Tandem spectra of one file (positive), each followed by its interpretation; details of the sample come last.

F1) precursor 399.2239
55.0549 [42] "C4H7+"
56.0218 [39]
57.0418 [32]
57.0704 [244] "C4H9+"
64.9776 [47]
71.0859 [197] "C5H11+"
73.0288 [999] "C3H5O2+"
80.9480 [47]
83.0858 [95] "C6H11+"
85.1013 [66] "C6H13+"
89.0598 [957] "C4H9O2+"
98.9843 [45]
101.0598 [65] "C5H9O2+"
101.0961 [70] "C6H13O+"
111.0433 [52] "C6H7O2+"
121.0634 [41]
129.0543 [176] "C6H9O3+"
133.0858 [434] "C6H13O3+"
147.0652 [50] "C6H11O4+"
148.0217 [54]
184.9234 [51]
199.0732 [278]
255.1354 [60]
271.1538 [73] "C14H23O5+"
322.7679 [44]
357.1477 [187]
380.3159 [55]
ID: C17H35O10+; most likely C17H34O10 as [M+H]+. No structure assigned. A better scan would help confirm this. RT = 4.2 min.
Possible structures for C17H34O10 [M+H]+ (probability): 0.12 O=COCCOCCOCCOCCOCCOCCOCCOCCO (in silico); 0.11 O=C(O)CCOCCOCCOCCOCCOCCOCCOCCO; 0.77 other

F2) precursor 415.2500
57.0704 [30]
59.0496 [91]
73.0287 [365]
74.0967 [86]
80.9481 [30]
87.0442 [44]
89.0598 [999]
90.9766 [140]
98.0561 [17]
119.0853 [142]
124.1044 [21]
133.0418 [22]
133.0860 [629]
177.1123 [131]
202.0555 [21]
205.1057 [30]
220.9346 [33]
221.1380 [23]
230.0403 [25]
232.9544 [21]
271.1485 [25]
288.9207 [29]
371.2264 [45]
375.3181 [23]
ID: By mass alone: 119.0853 C9H11+, 89.0598 C4H9O2+, 74.0967 C4H12N+, 73.0287 C3H5O2+, 59.0496 C3H7O+. Often a marker: 89.0598 (polyethylene glycol unit); isomers are possible. Formula: undetermined. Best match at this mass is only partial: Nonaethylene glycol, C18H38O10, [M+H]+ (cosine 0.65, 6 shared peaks). RT = 4.3 min

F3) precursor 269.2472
57.0705 [118] "C4H9+"
64.9177 [55]
67.0546 [78] "C5H7+"
69.0670 [67]
69.0702 [539] "C5H9+"
73.0288 [360] "C3H5O2+"
80.9481 [238]
81.0702 [222] "C6H9+"
83.0857 [303] "C6H11+"
89.0598 [215]
90.9766 [415]
95.0858 [347] "C7H11+"
97.1011 [242] "C7H13+"
109.1011 [999] "C8H13+"
111.1170 [209] "C8H15+"
112.1204 [59]
121.1014 [212] "C9H13+"
123.1166 [638] "C9H15+"
123.9559 [55]
127.1117 [121] "C8H15O+"
133.0859 [87]
135.1170 [111] "C10H15+"
137.1323 [325] "C10H17+"
149.1322 [118]
151.1485 [109] "C11H19+"
158.9641 [92]
164.9297 [69]
177.1631 [86]
187.0036 [70]
191.1793 [92] "C14H23+ (C3H10O2 lost)"
228.2320 [73]
233.2255 [77] "C17H29+ (2 H2O lost)"
250.8883 [54]
253.7210 [60]
260.1568 [62]
269.2493 [55] "C17H33O2+ precursor"
ID: C17H33O2+; most likely C17H32O2 as [M+H]+. No structure assigned. RT = 4.4 min

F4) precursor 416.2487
57.0703 [24]
64.9777 [35]
71.0859 [28]
73.0287 [396] "C3H5O2+"
80.9479 [47]
85.1012 [26]
86.1044 [22]
87.0439 [28]
89.0597 [999] "C4H9O2+"
90.0627 [24]
90.9767 [120]
115.8397 [22]
119.0855 [170] "C9H11+"
121.0644 [49] "C8H9O+"
133.0858 [514] "C6H13O3+"
139.9360 [25]
165.0918 [24]
177.1120 [147] "C8H17O4+"
184.0751 [26]
272.1565 [48]
371.2264 [33]
380.7581 [25]
ID: C17H38NO10+; most likely C17H34O10 as [M+NH4]+. No structure assigned. Likely class: Carboxylic acids and derivatives. RT = 4.5 min.
Possible structures for C17H34O10 [M+NH4]+ (probability): 0.21 O=COCCOCCOCCOCCOCCOCCOCCOCCO (in silico); 0.79 other

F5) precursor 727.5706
64.9780 [50]
86.0967 [614] "C5H12N+"
146.9817 [999] "C2H5NaO4P+"
157.8611 [57]
181.1842 [64]
544.5027 [322]
588.2020 [71]
668.5002 [322] "C36H72NNaO6P+ (C3H9N lost)"
ID: C39H81N2NaO6P+; most likely C39H81N2O6P as [M+Na]+. No structure assigned. RT = 4.9 min

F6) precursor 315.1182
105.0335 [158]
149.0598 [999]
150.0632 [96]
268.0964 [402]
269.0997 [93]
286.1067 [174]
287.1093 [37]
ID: Ranked ion formulas (unconfirmed): C13H19N2O7+ (85% of fragment height). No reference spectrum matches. RT = 4.9 min

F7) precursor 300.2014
71.0859 [22]
78.8833 [18]
80.9484 [83]
81.0701 [21]
82.9450 [39]
87.0443 [76] "C4H7O2+"
87.9770 [43]
89.0598 [999] "C4H9O2+"
90.0629 [38]
90.9770 [128]
104.0084 [94]
131.0712 [19]
133.0860 [614] "C6H13O3+"
134.0898 [29]
147.0145 [84]
162.9978 [148]
164.9313 [21]
177.1124 [137]
184.8891 [196]
185.8895 [28]
186.9118 [44]
195.1230 [27]
210.7574 [23]
239.1505 [23]
268.0979 [21]
282.2802 [22]
283.1747 [579] "C12H27O7+ (NH3 lost)"
284.1777 [41]
ID: [M+NH4]+ of C12H26O7; probably Hexaethylene glycol, OCCOCCOCCOCCOCCOCCO or a near isomer. Likely class: Organooxygen compounds. RT = 5.1 min.
Possible structures for C12H26O7 [M+NH4]+ (probability): 0.47 Hexaethylene glycol, OCCOCCOCCOCCOCCOCCO; 0.53 other

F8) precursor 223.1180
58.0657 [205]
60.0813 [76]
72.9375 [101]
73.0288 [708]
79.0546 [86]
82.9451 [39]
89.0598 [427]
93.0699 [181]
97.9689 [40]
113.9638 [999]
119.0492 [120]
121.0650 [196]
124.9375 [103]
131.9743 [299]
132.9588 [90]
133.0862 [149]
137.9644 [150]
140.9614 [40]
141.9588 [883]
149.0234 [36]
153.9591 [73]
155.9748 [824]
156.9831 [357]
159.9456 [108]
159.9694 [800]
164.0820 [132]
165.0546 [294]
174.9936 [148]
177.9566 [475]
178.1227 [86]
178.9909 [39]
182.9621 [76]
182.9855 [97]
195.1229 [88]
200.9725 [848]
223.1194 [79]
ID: Ion formula probably C9H19O6+. This spectrum alone may not be enough to confirm it. Much of the strong signal is not assigned to this ion. RT = 5.1 min

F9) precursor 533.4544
59.0498 [6] "C3H7O+"
64.9778 [9]
89.0600 [10]
90.9767 [11]
96.0565 [5]
133.0859 [6]
169.9680 [6]
184.8896 [7]
191.0219 [6]
214.9628 [5]
223.1667 [7] "C12H24NaO2+"
299.2539 [6]
333.2763 [112] "C20H38NaO2+"
334.2801 [23]
533.4545 [999] "C32H62NaO4+ precursor"
ID: C32H62NaO4+; most likely C32H62O4 as [M+Na]+. No structure assigned. Likely class: Fatty Acyls. Another ion of the same compound would help confirm this. RT = 5.3 min

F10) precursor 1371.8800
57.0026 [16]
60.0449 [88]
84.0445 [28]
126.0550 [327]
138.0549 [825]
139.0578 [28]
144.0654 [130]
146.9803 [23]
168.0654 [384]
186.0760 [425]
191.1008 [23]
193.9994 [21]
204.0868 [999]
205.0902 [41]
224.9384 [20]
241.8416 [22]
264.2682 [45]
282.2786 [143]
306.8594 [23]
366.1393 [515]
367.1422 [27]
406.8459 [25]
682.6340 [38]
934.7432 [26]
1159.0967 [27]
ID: By mass alone: 144.0654 C6H10NO3+, 60.0449 C2H6NO+. Formula: undetermined. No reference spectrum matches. RT = 5.4 min

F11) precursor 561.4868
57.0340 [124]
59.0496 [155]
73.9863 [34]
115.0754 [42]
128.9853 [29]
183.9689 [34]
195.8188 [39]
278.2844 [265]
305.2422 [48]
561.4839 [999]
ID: Ion formula C36H65O4+; adduct and structure open. A better scan would help confirm this. RT = 5.5 min

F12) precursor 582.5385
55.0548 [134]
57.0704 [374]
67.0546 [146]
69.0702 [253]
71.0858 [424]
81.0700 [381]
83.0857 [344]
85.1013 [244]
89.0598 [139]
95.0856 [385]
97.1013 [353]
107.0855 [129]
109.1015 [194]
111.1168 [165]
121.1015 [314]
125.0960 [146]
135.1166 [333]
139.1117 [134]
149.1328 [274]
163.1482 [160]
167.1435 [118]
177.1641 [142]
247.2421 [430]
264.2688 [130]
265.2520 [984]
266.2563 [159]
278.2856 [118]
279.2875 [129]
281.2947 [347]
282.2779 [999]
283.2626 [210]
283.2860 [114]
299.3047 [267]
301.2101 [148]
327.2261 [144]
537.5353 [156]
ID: By mass alone: 163.1482 C12H19+, 149.1328 C11H17+, 135.1166 C10H15+, 121.1015 C9H13+, 111.1168 C8H15+, 109.1015 C8H13+, 107.0855 C8H11+, 97.1013 C7H13+, 95.0856 C7H11+, 89.0598 C4H9O2+, 85.1013 C6H13+, 83.0857 C6H11+, 81.0700 C6H9+, 71.0858 C5H11+, 69.0702 C5H9+, 67.0546 C5H7+, 57.0704 C4H9+, 55.0548 C4H7+. Formula: undetermined. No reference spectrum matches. RT = 5.6 min

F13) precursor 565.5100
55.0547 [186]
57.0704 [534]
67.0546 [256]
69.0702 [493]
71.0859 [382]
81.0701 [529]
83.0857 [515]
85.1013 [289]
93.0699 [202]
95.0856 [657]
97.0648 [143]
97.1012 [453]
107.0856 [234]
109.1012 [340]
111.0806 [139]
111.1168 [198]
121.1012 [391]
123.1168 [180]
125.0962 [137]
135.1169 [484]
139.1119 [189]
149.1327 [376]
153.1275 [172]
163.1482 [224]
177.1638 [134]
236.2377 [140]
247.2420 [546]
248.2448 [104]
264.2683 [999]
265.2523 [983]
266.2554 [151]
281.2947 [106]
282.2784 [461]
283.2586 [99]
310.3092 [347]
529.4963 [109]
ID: By mass alone: 163.1482 C12H19+, 149.1327 C11H17+, 135.1169 C10H15+, 123.1168 C9H15+, 121.1012 C9H13+, 111.1168 C8H15+, 109.1012 C8H13+, 107.0856 C8H11+, 97.1012 C7H13+, 95.0856 C7H11+, 93.0699 C7H9+, 85.1013 C6H13+, 83.0857 C6H11+, 81.0701 C6H9+, 71.0859 C5H11+, 69.0702 C5H9+, 67.0546 C5H7+, 57.0704 C4H9+, 55.0547 C4H7+. Ranked ion formulas (unconfirmed): C38H65N2O+ (100% of fragment height). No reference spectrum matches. RT = 5.6 min

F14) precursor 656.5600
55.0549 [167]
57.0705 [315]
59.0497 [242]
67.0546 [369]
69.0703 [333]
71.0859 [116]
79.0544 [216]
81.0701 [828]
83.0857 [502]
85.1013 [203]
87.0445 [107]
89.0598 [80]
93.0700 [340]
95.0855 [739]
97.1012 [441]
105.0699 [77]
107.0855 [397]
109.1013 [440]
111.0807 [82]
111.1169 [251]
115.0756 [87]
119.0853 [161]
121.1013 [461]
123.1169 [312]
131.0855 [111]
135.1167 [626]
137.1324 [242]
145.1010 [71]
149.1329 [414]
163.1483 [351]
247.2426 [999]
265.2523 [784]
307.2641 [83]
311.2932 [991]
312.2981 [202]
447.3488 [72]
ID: By mass alone: 163.1483 C12H19+, 149.1329 C11H17+, 145.1010 C11H13+, 137.1324 C10H17+, 135.1167 C10H15+, 131.0855 C10H11+, 123.1169 C9H15+, 121.1013 C9H13+, 119.0853 C9H11+, 111.1169 C8H15+, 109.1013 C8H13+, 107.0855 C8H11+, 105.0699 C8H9+, 97.1012 C7H13+, 95.0855 C7H11+, 93.0700 C7H9+, 89.0598 C4H9O2+, 87.0445 C4H7O2+, 85.1013 C6H13+, 83.0857 C6H11+, 81.0701 C6H9+, 79.0544 C6H7+, 71.0859 C5H11+, 69.0703 C5H9+, 67.0546 C5H7+, 59.0497 C3H7O+, 57.0705 C4H9+, 55.0549 C4H7+. Ranked ion formulas (unconfirmed): C42H74NO4+ (100% of fragment height). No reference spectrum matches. RT = 5.6 min

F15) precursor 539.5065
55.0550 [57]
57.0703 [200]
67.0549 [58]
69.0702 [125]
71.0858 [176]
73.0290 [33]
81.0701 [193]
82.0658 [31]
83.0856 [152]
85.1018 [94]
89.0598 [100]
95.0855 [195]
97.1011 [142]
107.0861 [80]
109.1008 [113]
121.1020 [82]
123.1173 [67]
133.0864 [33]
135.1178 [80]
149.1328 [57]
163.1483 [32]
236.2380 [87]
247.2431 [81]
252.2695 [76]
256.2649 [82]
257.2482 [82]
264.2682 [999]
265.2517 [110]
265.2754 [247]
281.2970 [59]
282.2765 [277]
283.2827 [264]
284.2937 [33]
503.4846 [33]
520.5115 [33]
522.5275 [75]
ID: By mass alone: 149.1328 C11H17+, 135.1178 C10H15+, 123.1173 C9H15+, 121.1020 C9H13+, 109.1008 C8H13+, 107.0861 C8H11+, 97.1011 C7H13+, 95.0855 C7H11+, 89.0598 C4H9O2+, 85.1018 C6H13+, 83.0856 C6H11+, 81.0701 C6H9+, 71.0858 C5H11+, 69.0702 C5H9+, 67.0549 C5H7+, 57.0703 C4H9+, 55.0550 C4H7+. Formula: undetermined. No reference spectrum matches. RT = 5.6 min

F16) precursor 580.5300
55.0547 [111] "C4H7+"
57.0704 [189] "C4H9+"
67.0546 [120] "C5H7+"
69.0702 [273] "C5H9+"
71.0858 [158] "C5H11+"
81.0701 [337] "C6H9+"
83.0857 [342] "C6H11+"
85.1013 [71] "C6H13+"
93.0699 [124] "C7H9+"
95.0855 [299] "C7H11+"
97.0650 [92] "C6H9O+"
97.1013 [322] "C7H13+"
107.0854 [154] "C8H11+"
109.1011 [216] "C8H13+"
111.0810 [110] "C7H11O+"
111.1171 [185] "C8H15+"
121.1012 [337] "C9H13+"
123.1171 [207] "C9H15+"
125.0961 [64] "C8H13O+"
135.1168 [358] "C10H15+"
137.1326 [128] "C10H17+"
139.1117 [77] "C9H15O+"
149.1326 [298] "C11H17+"
153.1274 [66] "C10H17O+"
163.1480 [189] "C12H19+"
177.1636 [62] "C13H21+"
219.2110 [719] "C16H27+"
220.2145 [124]
236.2374 [78] "C16H30N+"
237.2213 [734] "C16H29O+"
238.2247 [99]
250.2524 [147] "C17H32N+"
264.2674 [107] "C18H34N+"
282.2782 [70] "C18H36NO+"
283.2626 [999] "C18H35O2+"
284.2664 [188]
ID: Ion formula probably C36H70NO4+. RT = 5.7 min

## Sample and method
Organism: Homo sapiens
Instrument: Q Exactive
Extract: ethanol-water (9:1)
Run type: standard
Method: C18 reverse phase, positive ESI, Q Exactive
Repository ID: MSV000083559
